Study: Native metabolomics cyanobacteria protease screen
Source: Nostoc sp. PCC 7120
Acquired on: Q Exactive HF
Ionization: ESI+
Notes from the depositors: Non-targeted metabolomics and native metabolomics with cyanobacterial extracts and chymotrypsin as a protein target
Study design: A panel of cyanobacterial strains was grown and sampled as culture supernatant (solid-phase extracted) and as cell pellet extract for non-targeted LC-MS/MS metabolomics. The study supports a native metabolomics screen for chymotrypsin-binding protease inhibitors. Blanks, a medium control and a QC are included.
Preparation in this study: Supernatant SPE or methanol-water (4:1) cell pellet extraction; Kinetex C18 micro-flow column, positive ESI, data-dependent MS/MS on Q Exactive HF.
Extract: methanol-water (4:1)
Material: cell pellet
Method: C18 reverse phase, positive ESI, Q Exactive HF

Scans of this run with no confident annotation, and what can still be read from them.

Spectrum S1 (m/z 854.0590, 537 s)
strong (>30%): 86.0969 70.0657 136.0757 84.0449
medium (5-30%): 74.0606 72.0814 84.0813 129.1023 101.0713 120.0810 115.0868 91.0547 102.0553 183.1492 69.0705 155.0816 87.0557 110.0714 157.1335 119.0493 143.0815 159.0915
Small ions: 155.0816 C7H11N2O2+, 143.0815 C6H11N2O2+, 136.0757 C8H10NO+, 129.1023 C6H13N2O+, 120.0810 C8H10N+, 115.0868 C5H11N2O+, 110.0714 C5H8N3+, 102.0553 C4H8NO2+, 101.0713 C4H9N2O+, 91.0547 C7H7+, 87.0557 C3H7N2O+, 86.0969 C5H12N+, 84.0813 C5H10N+, 84.0449 C4H6NO+, 74.0606 C3H8NO+, 72.0814 C4H10N+, 70.0657 C4H8N+, 69.0705 C5H9+. Often a marker: 136.0757 (tyrosine immonium), 120.0810 (phenylalanine immonium), 86.0969 (leucine or isoleucine immonium); isomers are possible.

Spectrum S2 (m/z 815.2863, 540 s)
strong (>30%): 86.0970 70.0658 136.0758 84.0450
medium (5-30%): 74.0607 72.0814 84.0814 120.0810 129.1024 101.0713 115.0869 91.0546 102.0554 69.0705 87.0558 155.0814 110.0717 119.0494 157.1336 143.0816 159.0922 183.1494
Small ions: 159.0922 C10H11N2+, 157.1336 C8H17N2O+, 143.0816 C6H11N2O2+, 136.0758 C8H10NO+, 129.1024 C6H13N2O+, 120.0810 C8H10N+, 115.0869 C5H11N2O+, 110.0717 C5H8N3+, 102.0554 C4H8NO2+, 101.0713 C4H9N2O+, 91.0546 C7H7+, 87.0558 C3H7N2O+, 86.0970 C5H12N+, 84.0814 C5H10N+, 84.0450 C4H6NO+, 74.0607 C3H8NO+, 72.0814 C4H10N+, 70.0658 C4H8N+, 69.0705 C5H9+. Often a marker: 136.0758 (tyrosine immonium), 120.0810 (phenylalanine immonium), 86.0970 (leucine or isoleucine immonium); isomers are possible.

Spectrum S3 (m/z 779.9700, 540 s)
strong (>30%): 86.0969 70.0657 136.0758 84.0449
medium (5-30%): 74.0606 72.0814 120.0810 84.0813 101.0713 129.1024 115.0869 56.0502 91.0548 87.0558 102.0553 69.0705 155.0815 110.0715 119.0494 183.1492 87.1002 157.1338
Small ions: 157.1338 C8H17N2O+, 136.0758 C8H10NO+, 129.1024 C6H13N2O+, 120.0810 C8H10N+, 115.0869 C5H11N2O+, 110.0715 C5H8N3+, 102.0553 C4H8NO2+, 101.0713 C4H9N2O+, 91.0548 C7H7+, 87.0558 C3H7N2O+, 86.0969 C5H12N+, 84.0813 C5H10N+, 84.0449 C4H6NO+, 74.0606 C3H8NO+, 72.0814 C4H10N+, 70.0657 C4H8N+, 69.0705 C5H9+. Often a marker: 136.0758 (tyrosine immonium), 120.0810 (phenylalanine immonium), 86.0969 (leucine or isoleucine immonium); isomers are possible.

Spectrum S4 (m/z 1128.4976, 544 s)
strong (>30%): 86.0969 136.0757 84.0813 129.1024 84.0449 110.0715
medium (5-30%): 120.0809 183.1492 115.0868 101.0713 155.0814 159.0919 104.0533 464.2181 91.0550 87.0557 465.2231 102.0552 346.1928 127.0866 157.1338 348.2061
Small ions: 159.0919 C10H11N2+, 157.1338 C8H17N2O+, 136.0757 C8H10NO+, 129.1024 C6H13N2O+, 127.0866 C6H11N2O+, 120.0809 C8H10N+, 115.0868 C5H11N2O+, 110.0715 C5H8N3+, 102.0552 C4H8NO2+, 101.0713 C4H9N2O+, 91.0550 C7H7+, 87.0557 C3H7N2O+, 86.0969 C5H12N+, 84.0813 C5H10N+, 84.0449 C4H6NO+. Often a marker: 136.0757 (tyrosine immonium), 120.0809 (phenylalanine immonium), 110.0715 (histidine immonium); isomers are possible.

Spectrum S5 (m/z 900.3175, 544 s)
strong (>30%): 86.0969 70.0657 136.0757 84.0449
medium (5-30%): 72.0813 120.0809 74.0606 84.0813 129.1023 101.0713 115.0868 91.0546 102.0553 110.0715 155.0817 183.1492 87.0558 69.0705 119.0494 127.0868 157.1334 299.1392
Small ions: 155.0817 C7H11N2O2+, 136.0757 C8H10NO+, 129.1023 C6H13N2O+, 127.0868 C6H11N2O+, 120.0809 C8H10N+, 115.0868 C5H11N2O+, 110.0715 C5H8N3+, 102.0553 C4H8NO2+, 101.0713 C4H9N2O+, 91.0546 C7H7+, 87.0558 C3H7N2O+, 86.0969 C5H12N+, 84.0813 C5H10N+, 84.0449 C4H6NO+, 74.0606 C3H8NO+, 72.0813 C4H10N+, 70.0657 C4H8N+, 69.0705 C5H9+. Often a marker: 136.0757 (tyrosine immonium), 120.0809 (phenylalanine immonium), 86.0969 (leucine or isoleucine immonium); isomers are possible.

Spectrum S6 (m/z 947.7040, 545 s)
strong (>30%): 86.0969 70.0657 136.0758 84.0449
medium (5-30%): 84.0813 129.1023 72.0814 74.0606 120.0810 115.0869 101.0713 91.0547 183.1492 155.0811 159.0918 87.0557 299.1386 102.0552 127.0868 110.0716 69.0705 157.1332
Small ions: 159.0918 C10H11N2+, 136.0758 C8H10NO+, 129.1023 C6H13N2O+, 127.0868 C6H11N2O+, 120.0810 C8H10N+, 115.0869 C5H11N2O+, 110.0716 C5H8N3+, 102.0552 C4H8NO2+, 101.0713 C4H9N2O+, 91.0547 C7H7+, 87.0557 C3H7N2O+, 86.0969 C5H12N+, 84.0813 C5H10N+, 84.0449 C4H6NO+, 74.0606 C3H8NO+, 72.0814 C4H10N+, 70.0657 C4H8N+, 69.0705 C5H9+. Often a marker: 136.0758 (tyrosine immonium), 120.0810 (phenylalanine immonium), 86.0969 (leucine or isoleucine immonium); isomers are possible.

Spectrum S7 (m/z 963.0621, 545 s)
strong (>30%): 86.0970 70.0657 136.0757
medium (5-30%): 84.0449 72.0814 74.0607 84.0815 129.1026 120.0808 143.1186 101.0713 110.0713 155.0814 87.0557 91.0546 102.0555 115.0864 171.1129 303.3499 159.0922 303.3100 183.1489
Small ions: 171.1129 C8H15N2O2+, 159.0922 C10H11N2+, 143.1186 C7H15N2O+, 136.0757 C8H10NO+, 129.1026 C6H13N2O+, 120.0808 C8H10N+, 110.0713 C5H8N3+, 102.0555 C4H8NO2+, 101.0713 C4H9N2O+, 91.0546 C7H7+, 87.0557 C3H7N2O+, 86.0970 C5H12N+, 84.0815 C5H10N+, 84.0449 C4H6NO+, 74.0607 C3H8NO+, 72.0814 C4H10N+, 70.0657 C4H8N+. Often a marker: 136.0757 (tyrosine immonium), 120.0808 (phenylalanine immonium), 86.0970 (leucine or isoleucine immonium); isomers are possible.

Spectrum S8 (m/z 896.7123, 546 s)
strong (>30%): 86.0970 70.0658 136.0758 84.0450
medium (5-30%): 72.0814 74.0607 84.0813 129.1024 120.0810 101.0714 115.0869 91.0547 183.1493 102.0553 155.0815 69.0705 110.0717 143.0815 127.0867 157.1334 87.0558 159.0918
Small ions: 159.0918 C10H11N2+, 143.0815 C6H11N2O2+, 136.0758 C8H10NO+, 129.1024 C6H13N2O+, 127.0867 C6H11N2O+, 120.0810 C8H10N+, 115.0869 C5H11N2O+, 110.0717 C5H8N3+, 102.0553 C4H8NO2+, 101.0714 C4H9N2O+, 91.0547 C7H7+, 87.0558 C3H7N2O+, 86.0970 C5H12N+, 84.0813 C5H10N+, 84.0450 C4H6NO+, 74.0607 C3H8NO+, 72.0814 C4H10N+, 70.0658 C4H8N+, 69.0705 C5H9+. Often a marker: 136.0758 (tyrosine immonium), 120.0810 (phenylalanine immonium), 86.0970 (leucine or isoleucine immonium); isomers are possible.

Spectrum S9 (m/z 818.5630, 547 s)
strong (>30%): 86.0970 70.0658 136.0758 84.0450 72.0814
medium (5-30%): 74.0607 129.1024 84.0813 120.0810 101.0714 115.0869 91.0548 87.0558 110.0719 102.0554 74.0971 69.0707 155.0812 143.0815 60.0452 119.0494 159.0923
Small ions: 159.0923 C10H11N2+, 136.0758 C8H10NO+, 129.1024 C6H13N2O+, 120.0810 C8H10N+, 115.0869 C5H11N2O+, 110.0719 C5H8N3+, 102.0554 C4H8NO2+, 101.0714 C4H9N2O+, 91.0548 C7H7+, 87.0558 C3H7N2O+, 86.0970 C5H12N+, 84.0813 C5H10N+, 84.0450 C4H6NO+, 74.0971 C4H12N+, 74.0607 C3H8NO+, 72.0814 C4H10N+, 70.0658 C4H8N+. Often a marker: 136.0758 (tyrosine immonium), 120.0810 (phenylalanine immonium), 86.0970 (leucine or isoleucine immonium); isomers are possible.

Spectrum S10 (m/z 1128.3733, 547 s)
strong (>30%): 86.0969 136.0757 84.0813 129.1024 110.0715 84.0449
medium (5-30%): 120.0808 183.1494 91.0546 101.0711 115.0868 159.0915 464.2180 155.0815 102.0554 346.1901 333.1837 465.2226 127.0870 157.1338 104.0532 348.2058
Small ions: 157.1338 C8H17N2O+, 155.0815 C7H11N2O2+, 136.0757 C8H10NO+, 129.1024 C6H13N2O+, 127.0870 C6H11N2O+, 120.0808 C8H10N+, 115.0868 C5H11N2O+, 110.0715 C5H8N3+, 102.0554 C4H8NO2+, 101.0711 C4H9N2O+, 91.0546 C7H7+, 86.0969 C5H12N+, 84.0813 C5H10N+, 84.0449 C4H6NO+. Often a marker: 136.0757 (tyrosine immonium), 120.0808 (phenylalanine immonium), 110.0715 (histidine immonium); isomers are possible.

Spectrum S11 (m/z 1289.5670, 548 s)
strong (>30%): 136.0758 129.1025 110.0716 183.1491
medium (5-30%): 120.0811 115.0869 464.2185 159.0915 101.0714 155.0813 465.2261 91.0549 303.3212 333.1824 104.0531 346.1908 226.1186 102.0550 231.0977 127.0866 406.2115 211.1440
Small ions: 136.0758 C8H10NO+, 129.1025 C6H13N2O+, 127.0866 C6H11N2O+, 120.0811 C8H10N+, 115.0869 C5H11N2O+, 110.0716 C5H8N3+, 102.0550 C4H8NO2+, 101.0714 C4H9N2O+, 91.0549 C7H7+. Often a marker: 136.0758 (tyrosine immonium), 120.0811 (phenylalanine immonium), 110.0716 (histidine immonium); isomers are possible.

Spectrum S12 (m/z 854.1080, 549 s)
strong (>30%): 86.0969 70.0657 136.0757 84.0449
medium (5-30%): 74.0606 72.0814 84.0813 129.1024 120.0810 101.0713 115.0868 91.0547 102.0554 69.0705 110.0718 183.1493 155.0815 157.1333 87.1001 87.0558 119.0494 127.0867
Small ions: 136.0757 C8H10NO+, 129.1024 C6H13N2O+, 127.0867 C6H11N2O+, 120.0810 C8H10N+, 115.0868 C5H11N2O+, 110.0718 C5H8N3+, 102.0554 C4H8NO2+, 101.0713 C4H9N2O+, 91.0547 C7H7+, 87.0558 C3H7N2O+, 86.0969 C5H12N+, 84.0813 C5H10N+, 84.0449 C4H6NO+, 74.0606 C3H8NO+, 72.0814 C4H10N+, 70.0657 C4H8N+, 69.0705 C5H9+. Often a marker: 136.0757 (tyrosine immonium), 120.0810 (phenylalanine immonium), 86.0969 (leucine or isoleucine immonium); isomers are possible.

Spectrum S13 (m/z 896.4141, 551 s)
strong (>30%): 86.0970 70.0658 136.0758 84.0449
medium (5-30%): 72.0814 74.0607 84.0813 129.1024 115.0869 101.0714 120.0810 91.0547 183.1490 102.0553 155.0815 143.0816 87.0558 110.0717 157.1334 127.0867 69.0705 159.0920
Small ions: 159.0920 C10H11N2+, 143.0816 C6H11N2O2+, 136.0758 C8H10NO+, 129.1024 C6H13N2O+, 127.0867 C6H11N2O+, 120.0810 C8H10N+, 115.0869 C5H11N2O+, 110.0717 C5H8N3+, 102.0553 C4H8NO2+, 101.0714 C4H9N2O+, 91.0547 C7H7+, 87.0558 C3H7N2O+, 86.0970 C5H12N+, 84.0813 C5H10N+, 84.0449 C4H6NO+, 74.0607 C3H8NO+, 72.0814 C4H10N+, 70.0658 C4H8N+, 69.0705 C5H9+. Often a marker: 136.0758 (tyrosine immonium), 120.0810 (phenylalanine immonium), 86.0970 (leucine or isoleucine immonium); isomers are possible.

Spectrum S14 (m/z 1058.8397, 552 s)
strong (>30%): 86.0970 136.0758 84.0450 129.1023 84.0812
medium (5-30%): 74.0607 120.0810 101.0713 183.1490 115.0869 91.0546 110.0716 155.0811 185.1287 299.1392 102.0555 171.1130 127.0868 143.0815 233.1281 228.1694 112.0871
Small ions: 171.1130 C8H15N2O2+, 143.0815 C6H11N2O2+, 136.0758 C8H10NO+, 129.1023 C6H13N2O+, 127.0868 C6H11N2O+, 120.0810 C8H10N+, 115.0869 C5H11N2O+, 112.0871 C5H10N3+, 110.0716 C5H8N3+, 102.0555 C4H8NO2+, 101.0713 C4H9N2O+, 91.0546 C7H7+, 86.0970 C5H12N+, 84.0812 C5H10N+, 84.0450 C4H6NO+, 74.0607 C3H8NO+. Often a marker: 136.0758 (tyrosine immonium), 120.0810 (phenylalanine immonium), 86.0970 (leucine or isoleucine immonium); isomers are possible.

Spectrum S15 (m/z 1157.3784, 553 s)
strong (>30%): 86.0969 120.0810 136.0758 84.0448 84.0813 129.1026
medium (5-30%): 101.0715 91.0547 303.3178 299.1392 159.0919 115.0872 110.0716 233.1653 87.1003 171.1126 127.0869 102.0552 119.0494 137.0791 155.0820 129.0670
Small ions: 159.0919 C10H11N2+, 155.0820 C7H11N2O2+, 136.0758 C8H10NO+, 129.1026 C6H13N2O+, 127.0869 C6H11N2O+, 120.0810 C8H10N+, 115.0872 C5H11N2O+, 110.0716 C5H8N3+, 102.0552 C4H8NO2+, 101.0715 C4H9N2O+, 91.0547 C7H7+, 86.0969 C5H12N+, 84.0813 C5H10N+, 84.0448 C4H6NO+. Often a marker: 136.0758 (tyrosine immonium), 120.0810 (phenylalanine immonium), 86.0969 (leucine or isoleucine immonium); isomers are possible.

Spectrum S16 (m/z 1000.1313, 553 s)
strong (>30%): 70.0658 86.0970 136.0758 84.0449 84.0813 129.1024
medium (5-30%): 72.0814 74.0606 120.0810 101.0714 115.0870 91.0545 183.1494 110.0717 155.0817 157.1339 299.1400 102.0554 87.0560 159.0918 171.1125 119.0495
Small ions: 159.0918 C10H11N2+, 157.1339 C8H17N2O+, 155.0817 C7H11N2O2+, 136.0758 C8H10NO+, 129.1024 C6H13N2O+, 120.0810 C8H10N+, 115.0870 C5H11N2O+, 110.0717 C5H8N3+, 102.0554 C4H8NO2+, 101.0714 C4H9N2O+, 91.0545 C7H7+, 87.0560 C3H7N2O+, 86.0970 C5H12N+, 84.0813 C5H10N+, 84.0449 C4H6NO+, 74.0606 C3H8NO+, 72.0814 C4H10N+, 70.0658 C4H8N+. Often a marker: 136.0758 (tyrosine immonium), 120.0810 (phenylalanine immonium), 86.0970 (leucine or isoleucine immonium); isomers are possible.

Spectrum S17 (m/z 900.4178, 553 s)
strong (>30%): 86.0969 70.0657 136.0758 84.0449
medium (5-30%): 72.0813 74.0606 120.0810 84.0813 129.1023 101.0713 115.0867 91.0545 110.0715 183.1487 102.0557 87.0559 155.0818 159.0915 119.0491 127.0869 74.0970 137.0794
Small ions: 155.0818 C7H11N2O2+, 136.0758 C8H10NO+, 129.1023 C6H13N2O+, 127.0869 C6H11N2O+, 120.0810 C8H10N+, 119.0491 C8H7O+, 115.0867 C5H11N2O+, 110.0715 C5H8N3+, 102.0557 C4H8NO2+, 101.0713 C4H9N2O+, 91.0545 C7H7+, 87.0559 C3H7N2O+, 86.0969 C5H12N+, 84.0813 C5H10N+, 84.0449 C4H6NO+, 74.0970 C4H12N+, 74.0606 C3H8NO+, 72.0813 C4H10N+, 70.0657 C4H8N+. Often a marker: 136.0758 (tyrosine immonium), 120.0810 (phenylalanine immonium), 86.0969 (leucine or isoleucine immonium); isomers are possible.

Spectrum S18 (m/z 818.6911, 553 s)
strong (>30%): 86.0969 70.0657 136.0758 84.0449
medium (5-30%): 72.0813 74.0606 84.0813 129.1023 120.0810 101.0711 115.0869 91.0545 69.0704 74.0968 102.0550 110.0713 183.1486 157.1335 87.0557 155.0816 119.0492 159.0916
Small ions: 155.0816 C7H11N2O2+, 136.0758 C8H10NO+, 129.1023 C6H13N2O+, 120.0810 C8H10N+, 119.0492 C8H7O+, 115.0869 C5H11N2O+, 110.0713 C5H8N3+, 102.0550 C4H8NO2+, 101.0711 C4H9N2O+, 91.0545 C7H7+, 87.0557 C3H7N2O+, 86.0969 C5H12N+, 84.0813 C5H10N+, 84.0449 C4H6NO+, 74.0968 C4H12N+, 74.0606 C3H8NO+, 72.0813 C4H10N+, 70.0657 C4H8N+, 69.0704 C5H9+. Often a marker: 136.0758 (tyrosine immonium), 120.0810 (phenylalanine immonium), 86.0969 (leucine or isoleucine immonium); isomers are possible.

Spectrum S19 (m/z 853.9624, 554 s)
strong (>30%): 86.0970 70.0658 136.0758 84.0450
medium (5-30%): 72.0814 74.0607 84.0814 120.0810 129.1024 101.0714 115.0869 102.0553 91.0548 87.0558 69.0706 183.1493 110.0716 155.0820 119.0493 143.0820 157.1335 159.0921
Small ions: 159.0921 C10H11N2+, 155.0820 C7H11N2O2+, 143.0820 C6H11N2O2+, 136.0758 C8H10NO+, 129.1024 C6H13N2O+, 120.0810 C8H10N+, 115.0869 C5H11N2O+, 110.0716 C5H8N3+, 102.0553 C4H8NO2+, 101.0714 C4H9N2O+, 91.0548 C7H7+, 87.0558 C3H7N2O+, 86.0970 C5H12N+, 84.0814 C5H10N+, 84.0450 C4H6NO+, 74.0607 C3H8NO+, 72.0814 C4H10N+, 70.0658 C4H8N+, 69.0706 C5H9+. Often a marker: 136.0758 (tyrosine immonium), 120.0810 (phenylalanine immonium), 86.0970 (leucine or isoleucine immonium); isomers are possible.

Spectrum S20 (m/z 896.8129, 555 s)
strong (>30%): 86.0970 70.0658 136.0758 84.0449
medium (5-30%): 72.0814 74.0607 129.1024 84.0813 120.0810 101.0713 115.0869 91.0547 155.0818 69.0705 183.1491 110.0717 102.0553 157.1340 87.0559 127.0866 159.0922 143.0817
Small ions: 159.0922 C10H11N2+, 157.1340 C8H17N2O+, 155.0818 C7H11N2O2+, 143.0817 C6H11N2O2+, 136.0758 C8H10NO+, 129.1024 C6H13N2O+, 127.0866 C6H11N2O+, 120.0810 C8H10N+, 115.0869 C5H11N2O+, 110.0717 C5H8N3+, 102.0553 C4H8NO2+, 101.0713 C4H9N2O+, 91.0547 C7H7+, 87.0559 C3H7N2O+, 86.0970 C5H12N+, 84.0813 C5H10N+, 84.0449 C4H6NO+, 74.0607 C3H8NO+, 72.0814 C4H10N+, 70.0658 C4H8N+, 69.0705 C5H9+. Often a marker: 136.0758 (tyrosine immonium), 120.0810 (phenylalanine immonium), 86.0970 (leucine or isoleucine immonium); isomers are possible.

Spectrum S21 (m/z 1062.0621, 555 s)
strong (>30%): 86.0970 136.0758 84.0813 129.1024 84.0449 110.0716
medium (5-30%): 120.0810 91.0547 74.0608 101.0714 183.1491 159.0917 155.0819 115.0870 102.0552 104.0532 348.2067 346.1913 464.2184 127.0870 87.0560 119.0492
Small ions: 155.0819 C7H11N2O2+, 136.0758 C8H10NO+, 129.1024 C6H13N2O+, 127.0870 C6H11N2O+, 120.0810 C8H10N+, 119.0492 C8H7O+, 115.0870 C5H11N2O+, 110.0716 C5H8N3+, 102.0552 C4H8NO2+, 101.0714 C4H9N2O+, 91.0547 C7H7+, 87.0560 C3H7N2O+, 86.0970 C5H12N+, 84.0813 C5H10N+, 84.0449 C4H6NO+. Often a marker: 136.0758 (tyrosine immonium), 120.0810 (phenylalanine immonium), 110.0716 (histidine immonium); isomers are possible.

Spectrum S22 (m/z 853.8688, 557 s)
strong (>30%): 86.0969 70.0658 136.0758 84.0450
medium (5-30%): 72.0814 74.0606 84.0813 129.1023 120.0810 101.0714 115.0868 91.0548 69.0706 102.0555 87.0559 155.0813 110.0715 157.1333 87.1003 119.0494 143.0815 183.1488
Small ions: 136.0758 C8H10NO+, 129.1023 C6H13N2O+, 120.0810 C8H10N+, 115.0868 C5H11N2O+, 110.0715 C5H8N3+, 102.0555 C4H8NO2+, 101.0714 C4H9N2O+, 91.0548 C7H7+, 87.0559 C3H7N2O+, 86.0969 C5H12N+, 84.0813 C5H10N+, 84.0450 C4H6NO+, 74.0606 C3H8NO+, 72.0814 C4H10N+, 70.0658 C4H8N+. Often a marker: 136.0758 (tyrosine immonium), 120.0810 (phenylalanine immonium), 86.0969 (leucine or isoleucine immonium); isomers are possible.
